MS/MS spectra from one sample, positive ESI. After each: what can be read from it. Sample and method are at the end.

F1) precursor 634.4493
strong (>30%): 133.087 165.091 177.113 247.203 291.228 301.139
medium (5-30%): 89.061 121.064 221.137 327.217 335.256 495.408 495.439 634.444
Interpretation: Ion formula probably C33H64NO10+. Likely class: Phenol ethers. Confidence 0.90. RT 7.2 min.
Fragment ions: 89.061 = C4H9O2+; 121.064 = C8H9O+; 133.087 = C6H13O3+; 165.091 = C10H13O2+; 177.113 = C8H17O4+; 221.137 = C10H21O5+; 247.203 = C17H27O+; 327.217 = C18H31O5+; 335.256 = C21H35O3+; 495.408 = C30H55O5+; 495.439 = C31H59O4+

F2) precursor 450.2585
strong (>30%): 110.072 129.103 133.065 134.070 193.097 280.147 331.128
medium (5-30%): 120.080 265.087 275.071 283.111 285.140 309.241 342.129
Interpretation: Neutral losses: C2H8NO4P to 309.241. No confident formula. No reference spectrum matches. RT 5.0 min.

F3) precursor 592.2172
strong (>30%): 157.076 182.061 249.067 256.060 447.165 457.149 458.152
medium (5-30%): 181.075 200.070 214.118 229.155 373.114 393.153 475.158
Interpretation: Tentative formulas, best first: C27H34N3O12+ 0.08. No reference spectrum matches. RT 4.8 min.

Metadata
Source given for the study: environmental samples
Instrument: maXis
Preparation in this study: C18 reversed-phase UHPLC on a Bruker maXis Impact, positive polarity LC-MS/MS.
Setting: cave
Material: bacterial isolate
Study: Cave Bacteria Metabolic Profiling
Repository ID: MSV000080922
